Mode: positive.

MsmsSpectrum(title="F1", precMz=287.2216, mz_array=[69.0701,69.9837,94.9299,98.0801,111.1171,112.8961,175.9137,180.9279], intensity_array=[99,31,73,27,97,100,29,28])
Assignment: [M+H]+ of C16H30O4, probably 2,2,4-Trimethyl-1,3-pentadienol diisobutyrate, CC(C)C(=O)OCC(C)(C)C(OC(=O)C(C)C)C(C)C. Some main peaks are unassigned, so the spectrum may be mixed. Retention time: 17.4 min. Collision energy 35.

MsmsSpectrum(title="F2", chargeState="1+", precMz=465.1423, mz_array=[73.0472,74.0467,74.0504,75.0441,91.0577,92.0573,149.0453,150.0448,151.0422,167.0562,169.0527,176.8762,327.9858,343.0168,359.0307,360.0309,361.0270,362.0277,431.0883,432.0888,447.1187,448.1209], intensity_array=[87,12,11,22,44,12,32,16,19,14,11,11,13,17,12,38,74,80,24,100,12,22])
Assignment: Likely metal adduct ion. Retention time: 17.4 min. Collision energy 35.

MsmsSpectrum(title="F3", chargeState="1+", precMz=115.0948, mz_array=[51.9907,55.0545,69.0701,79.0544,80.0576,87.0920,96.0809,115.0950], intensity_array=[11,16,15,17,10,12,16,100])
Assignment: [M+H]+ of C6H11NO; best candidate, uncertain: Caprolactam, OC1=NCCCCC1. The selected precursor is its M+1 isotope peak. The spectrum may be mixed. Retention time: 17.4 min. Collision energy 35.

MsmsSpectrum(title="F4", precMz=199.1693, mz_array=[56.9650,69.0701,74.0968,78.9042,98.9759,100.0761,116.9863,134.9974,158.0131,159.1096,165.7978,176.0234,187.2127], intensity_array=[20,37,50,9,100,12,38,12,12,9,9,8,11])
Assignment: Ion formula probably C12H23O2+. Some main peaks are unassigned, so the spectrum may be mixed. Retention time: 17.4 min. Collision energy 35.

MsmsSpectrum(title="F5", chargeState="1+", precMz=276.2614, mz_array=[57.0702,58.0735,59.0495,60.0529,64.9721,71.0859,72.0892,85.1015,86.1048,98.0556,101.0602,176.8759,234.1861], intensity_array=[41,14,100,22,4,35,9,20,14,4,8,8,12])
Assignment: C16H35O3+; most likely C16H34O3 as [M+H]+. No structure assigned. The selected precursor is its M+1 isotope peak. Retention time: 17.5 min. Collision energy 35.

MsmsSpectrum(title="F6", precMz=233.1747, mz_array=[57.0338,59.0494,64.8894,91.1077,112.9583,229.0282], intensity_array=[100,47,12,12,11,11], assignment=["C3H5O+","C3H7O+","","","",""])
Assignment: Ion formula probably C12H25O4+. Retention time: 17.5 min. Collision energy 35.

MsmsSpectrum(title="F7", precMz=174.1601, mz_array=[58.0655,72.0446,100.0761,156.1500,157.1340,174.1608], intensity_array=[10,6,100,5,7,19], assignment=["C3H8N+","C3H6NO+","C5H10NO+ (C3H10N2 lost)","C8H18N3+ (H2O lost)","C8H17N2O+ (NH3 lost)","C8H20N3O+ (precursor)"])
Assignment: [M+H]+ of C8H19N3O; best candidate, uncertain: N-[3-(3-aminopropylamino)propyl]acetamide, CC(=O)NCCCNCCCN. Retention time: 17.5 min. Collision energy 35.
Possible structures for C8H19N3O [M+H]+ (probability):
  N-[3-(3-aminopropylamino)propyl]acetamide, CC(=O)NCCCNCCCN 52%
  not listed 48%

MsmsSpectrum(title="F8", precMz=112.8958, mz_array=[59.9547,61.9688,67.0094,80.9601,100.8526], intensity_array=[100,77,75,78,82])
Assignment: Likely inorganic or metal-containing ion. Retention time: 17.5 min. Collision energy 35.

MsmsSpectrum(title="F9", chargeState="1+", precMz=393.2862, mz_array=[52.9267,112.8959,114.0599,116.0774,176.8756,183.9697,197.0233,227.9196,284.7576,287.0046,293.1879,297.2587,376.2609], intensity_array=[6,10,7,6,7,6,6,6,7,6,7,6,100], assignment=["","","","","","","","","","","C16H25N2O3+","","C21H34N3O3+ (NH3 lost)"])
Assignment: Ion formula probably C21H37N4O3+. This scan alone may not settle the call. Retention time: 17.5 min. Collision energy 35.

MsmsSpectrum(title="F10", precMz=291.2166, mz_array=[57.0337,59.0494,92.9592,249.2019], intensity_array=[61,100,37,35], assignment=["C3H5O+","C3H7O+","",""])
Assignment: Ion formula probably C15H31O5+. Retention time: 17.5 min. Collision energy 35.
Possible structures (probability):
  2-[2-[2-(2-prop-2-enoxypropoxy)propoxy]propoxy]propan-1-ol, C=CCOC(C)COC(C)COC(C)COC(C)CO as [M+H]+ 15%
  PPG (5), CC(O)COC(C)COC(C)COC(C)COC(C)CO as [M+H-H2O]+ 4%
  not listed 81%

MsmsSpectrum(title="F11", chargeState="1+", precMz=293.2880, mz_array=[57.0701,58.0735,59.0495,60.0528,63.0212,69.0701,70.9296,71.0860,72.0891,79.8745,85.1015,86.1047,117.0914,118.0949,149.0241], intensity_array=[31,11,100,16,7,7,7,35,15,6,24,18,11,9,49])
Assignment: C16H38NO3+; most likely C16H34O3 as [M+NH4]+. No structure assigned. The selected precursor is its M+1 isotope peak. Retention time: 17.5 min. Collision energy 35.

MsmsSpectrum(title="F12", precMz=333.3000, mz_array=[57.0701,59.0494,61.9917,71.0858,114.1554,135.9235,146.0993], intensity_array=[89,57,55,100,61,54,50], assignment=["C4H9+","C3H7O+","","C5H11+","","",""])
Assignment: Ion formula probably C19H41O4+. Retention time: 17.5 min. Collision energy 35.
Possible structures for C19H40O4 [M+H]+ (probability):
  CC(C)(C)COCCCOCCCCOCCCOC(C)(C)C 11%
  4-(3,7,11-trimethyldodecoxy)butane-1,2,3-triol, CC(C)CCCC(C)CCCC(C)CCOCC(O)C(O)CO 4%
  2-[2-(2-tridecoxyethoxy)ethoxy]ethanol, CCCCCCCCCCCCCOCCOCCOCCO 3%
  not listed 82%

MsmsSpectrum(title="F13", precMz=250.2013, mz_array=[57.0339,59.0494,71.9870,89.9403,99.0807,176.8757,197.1183], intensity_array=[100,35,9,7,7,16,7], assignment=["C3H5O+","C3H7O+","","","C6H11O+","",""])
Assignment: Ion formula probably C12H28NO4+. Retention time: 17.5 min. Collision energy 35.
Possible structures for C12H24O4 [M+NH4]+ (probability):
  C=CCOCC(C)OCC(C)OCC(C)O 31%
  2-[2-(2-prop-2-enoxypropoxy)propoxy]propan-1-ol, C=CCOC(C)COC(C)COC(C)CO 5%
  not listed 64%

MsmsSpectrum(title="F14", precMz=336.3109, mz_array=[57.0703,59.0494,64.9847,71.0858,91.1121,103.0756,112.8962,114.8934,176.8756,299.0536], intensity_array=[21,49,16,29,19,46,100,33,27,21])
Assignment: Ion formula probably C18H42NO4+. Some main peaks are unassigned, so the spectrum may be mixed. Retention time: 17.5 min. Collision energy 35.

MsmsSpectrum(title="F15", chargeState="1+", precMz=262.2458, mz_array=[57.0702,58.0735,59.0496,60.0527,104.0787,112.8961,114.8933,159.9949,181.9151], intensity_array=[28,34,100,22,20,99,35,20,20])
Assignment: Composition C15H33O3+; not identified further. The selected precursor is its M+1 isotope peak. Retention time: 17.5 min. Collision energy 35.

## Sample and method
Organism or sample type: Vibrio cholerae
Acquired on: Thermo Fusion Orbitrap
Study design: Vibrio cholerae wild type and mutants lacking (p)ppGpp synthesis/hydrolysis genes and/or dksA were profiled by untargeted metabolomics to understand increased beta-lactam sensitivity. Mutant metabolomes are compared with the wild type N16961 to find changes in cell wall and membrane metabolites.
Material: bacterial cells
Strain: N16961 background
Method: hilic pos
Sample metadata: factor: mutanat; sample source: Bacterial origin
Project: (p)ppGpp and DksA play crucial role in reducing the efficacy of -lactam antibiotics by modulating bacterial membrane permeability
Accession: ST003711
